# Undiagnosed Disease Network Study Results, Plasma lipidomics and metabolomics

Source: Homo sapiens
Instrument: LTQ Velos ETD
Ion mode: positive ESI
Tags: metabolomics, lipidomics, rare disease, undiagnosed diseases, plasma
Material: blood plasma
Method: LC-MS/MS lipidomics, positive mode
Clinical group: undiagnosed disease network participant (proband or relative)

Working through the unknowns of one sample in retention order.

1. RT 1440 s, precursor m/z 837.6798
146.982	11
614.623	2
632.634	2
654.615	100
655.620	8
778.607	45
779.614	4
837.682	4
Probably SM 42:1;O2, C47H95N2O6P, as [M+Na]+.
Assigned peaks: m/z 837.682 precursor; m/z 778.607 C44H86NNaO6P+ (loss of C3H9N); m/z 146.982 C2H5NaO4P+

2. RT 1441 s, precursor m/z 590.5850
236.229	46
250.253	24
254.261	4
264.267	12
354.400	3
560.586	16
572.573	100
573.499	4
Ion formula probably C39H76NO2+.
Assigned peaks: m/z 572.573 C39H74NO+ (loss of H2O); m/z 264.267 C18H34N+; m/z 250.253 C17H32N+

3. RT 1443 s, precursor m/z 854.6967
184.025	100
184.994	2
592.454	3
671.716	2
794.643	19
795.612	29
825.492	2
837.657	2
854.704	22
Ion formula probably C50H97NO7P+. A better scan would help confirm this.

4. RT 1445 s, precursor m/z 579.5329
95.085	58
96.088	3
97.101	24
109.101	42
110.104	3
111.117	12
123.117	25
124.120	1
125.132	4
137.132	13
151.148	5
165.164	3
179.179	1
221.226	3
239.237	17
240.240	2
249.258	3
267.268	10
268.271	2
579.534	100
Ion formula probably C37H71O4+.
Assigned peaks: m/z 579.534 precursor; m/z 267.268 C18H35O+; m/z 249.258 C18H33+; m/z 239.237 C16H31O+; m/z 221.226 C16H29+; m/z 165.164 C12H21+; m/z 151.148 C11H19+; m/z 137.132 C10H17+; m/z 125.132 C9H17+; m/z 123.117 C9H15+; m/z 111.117 C8H15+; m/z 109.101 C8H13+; m/z 97.101 C7H13+; m/z 95.085 C7H11+

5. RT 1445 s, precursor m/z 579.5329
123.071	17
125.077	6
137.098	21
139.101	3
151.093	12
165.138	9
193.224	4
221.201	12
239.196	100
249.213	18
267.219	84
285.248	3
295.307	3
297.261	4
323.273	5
Composition C37H71O4+; not identified further. A better scan would help confirm this.

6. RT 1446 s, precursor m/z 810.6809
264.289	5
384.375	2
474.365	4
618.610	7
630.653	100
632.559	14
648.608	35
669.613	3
Likely formula C48H91NO8 ([M+H]+, ion C48H92NO8+). Likely class: Sphingolipids. A better scan would help confirm this.
Assigned peaks: m/z 648.608 C45H78NO+; m/z 632.559 C40H74NO4+; m/z 630.653 C43H84NO+

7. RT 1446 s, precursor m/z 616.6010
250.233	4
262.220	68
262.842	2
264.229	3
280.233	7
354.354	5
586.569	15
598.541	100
Composition C41H78NO2+; not identified further. A better scan would help confirm this. Some main peaks are unassigned, so the spectrum may be mixed.

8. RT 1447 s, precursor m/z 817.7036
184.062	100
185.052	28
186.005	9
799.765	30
Ion formula probably C47H96N2O6P+. What was isolated is the M+2 isotope of that ion.

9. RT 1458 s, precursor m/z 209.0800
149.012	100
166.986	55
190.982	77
Composition C11H13O4+; not identified further. A better scan would help confirm this. Some main peaks are unassigned, so the spectrum may be mixed.

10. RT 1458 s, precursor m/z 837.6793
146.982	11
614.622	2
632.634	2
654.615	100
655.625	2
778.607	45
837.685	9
Probably SM 42:1;O2, C47H95N2O6P, as [M+Na]+.
Assigned peaks: m/z 837.685 precursor; m/z 778.607 C44H86NNaO6P+ (loss of C3H9N); m/z 146.982 C2H5NaO4P+

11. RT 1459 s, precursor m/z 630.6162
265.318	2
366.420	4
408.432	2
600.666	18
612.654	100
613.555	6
Composition C42H80NO2+; not identified further. A better scan would help confirm this. Some main peaks are unassigned, so the spectrum may be mixed.

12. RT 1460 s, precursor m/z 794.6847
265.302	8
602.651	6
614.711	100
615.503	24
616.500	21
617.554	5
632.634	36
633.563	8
Ion formula probably C48H92NO7+. Some main peaks are unassigned, so the spectrum may be mixed.

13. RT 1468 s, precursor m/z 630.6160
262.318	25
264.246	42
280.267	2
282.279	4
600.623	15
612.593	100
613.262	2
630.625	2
Ion formula probably C42H80NO2+. A better scan would help confirm this. Some main peaks are unassigned, so the spectrum may be mixed.

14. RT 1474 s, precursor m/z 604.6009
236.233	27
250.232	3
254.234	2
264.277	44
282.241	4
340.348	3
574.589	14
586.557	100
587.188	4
Composition C40H78NO2+; not identified further. A better scan would help confirm this. Some main peaks are unassigned, so the spectrum may be mixed.

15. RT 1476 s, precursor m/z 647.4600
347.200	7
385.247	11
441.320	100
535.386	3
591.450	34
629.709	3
Ranked ion formulas (unconfirmed): C37H63N2O7+ (87% of fragment height). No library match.

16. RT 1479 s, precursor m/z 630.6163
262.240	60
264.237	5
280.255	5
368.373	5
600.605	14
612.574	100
Ion formula probably C42H80NO2+. A better scan would help confirm this. Some main peaks are unassigned, so the spectrum may be mixed.
